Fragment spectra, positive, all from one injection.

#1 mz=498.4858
[55.054/105 [C4H7+], 57.070/1000 [C4H9+], 69.070/56 [C5H9+], 70.065/254, 71.087/235, 73.028/127 [C3H5O2+], 81.070/189 [C6H9+], 83.086/50 [C6H11+], 85.100/61 [C6H13+], 88.077/214, 91.053/104 [C7H7+], 95.090/59, 158.107/43, 171.088/55]
Identity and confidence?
The ion is C31H64NO3+. A better scan would help confirm this. (p = 0.91). Retention time: 149 s.

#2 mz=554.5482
[55.053/145 [C4H7+], 57.069/1000 [C4H9+], 58.065/68, 69.069/50 [C5H9+], 70.064/376, 71.086/158 [C5H11+], 72.084/40, 83.084/51 [C6H11+], 85.100/55 [C6H13+], 88.075/442, 95.084/50 [C7H11+], 102.093/86, 106.082/46, 341.690/48]
Identity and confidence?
Ion formula probably C35H72NO3+. (p = 0.88). Retention time: 147 s.

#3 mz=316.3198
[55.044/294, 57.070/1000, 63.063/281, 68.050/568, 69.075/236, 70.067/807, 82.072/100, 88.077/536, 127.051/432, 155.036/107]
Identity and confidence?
The ion is C19H42NO2+. A better scan would help confirm this. Retention time: 147 s.

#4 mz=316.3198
[53.036/58, 55.054/669 [C4H7+], 55.946/43, 56.050/224 [C3H6N+], 57.069/1000 [C4H9+], 68.047/495, 70.065/687 [C4H8N+], 88.076/170 [C4H10NO+]]
Which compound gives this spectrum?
[M+H]+ of C19H41NO2; a weak lead is 2-[2-hydroxyethyl(pentadecyl)amino]ethanol, CCCCCCCCCCCCCCCN(CCO)CCO or something close to it. (p = 0.55). Retention time: 146 s.
Possible structures for C19H41NO2 [M+H]+ (probability): 2-[2-hydroxyethyl(pentadecyl)amino]ethanol, CCCCCCCCCCCCCCCN(CCO)CCO: 0.55; none of these: 0.45

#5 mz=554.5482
[55.053/107 [C4H7+], 57.069/1000 [C4H9+], 67.053/103 [C5H7+], 69.070/57 [C5H9+], 70.065/622, 71.066/69, 71.084/439 [C5H11+], 81.071/79 [C6H9+], 83.084/121 [C6H11+], 85.102/63 [C6H13+], 88.075/365, 95.082/118, 102.089/60, 311.280/44]
Best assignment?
Ion formula probably C35H72NO3+. (p = 0.88). Retention time: 146 s.

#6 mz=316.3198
[54.033/90 [C3H4N+], 55.055/170 [C4H7+], 57.070/434 [C4H9+], 58.062/51, 68.050/321 [C4H6N+], 70.065/1000 [C4H8N+], 71.068/64, 88.073/75, 173.091/98, 190.108/197, 235.109/124, 293.829/147]
Best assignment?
[M+H]+ of C19H41NO2; a weak lead is 2-[2-hydroxyethyl(pentadecyl)amino]ethanol, CCCCCCCCCCCCCCCN(CCO)CCO or something close to it. Class: Organonitrogen compounds. (p = 0.53). Retention time: 145 s.
Possible structures for C19H41NO2 [M+H]+ (probability): 2-[2-hydroxyethyl(pentadecyl)amino]ethanol, CCCCCCCCCCCCCCCN(CCO)CCO: 0.53; none of these: 0.47

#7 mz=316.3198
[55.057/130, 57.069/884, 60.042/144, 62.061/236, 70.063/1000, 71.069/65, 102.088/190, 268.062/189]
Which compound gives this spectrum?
The ion is C19H42NO2+. A better scan would help confirm this. Some main peaks are unassigned, so the spectrum may be mixed. Retention time: 145 s.

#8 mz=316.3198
[54.041/80, 55.040/112, 55.053/620 [C4H7+], 57.069/665 [C4H9+], 68.049/397 [C4H6N+], 70.065/1000 [C4H8N+], 88.074/141 [C4H10NO+], 165.065/54]
Identity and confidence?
[M+H]+ of C19H41NO2; a weak lead is 2-[2-hydroxyethyl(pentadecyl)amino]ethanol, CCCCCCCCCCCCCCCN(CCO)CCO or something close to it. Class: Organonitrogen compounds. (p = 0.56). Retention time: 146 s.
Possible structures for C19H41NO2 [M+H]+ (probability): 2-[2-hydroxyethyl(pentadecyl)amino]ethanol, CCCCCCCCCCCCCCCN(CCO)CCO: 0.56; none of these: 0.44

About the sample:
Organism: Antarctic bacteria
MS platform: Agilent QTOF
Dataset: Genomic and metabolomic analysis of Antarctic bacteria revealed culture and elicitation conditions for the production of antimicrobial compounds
Tags: Metabolome, Antarctic, Bacteria
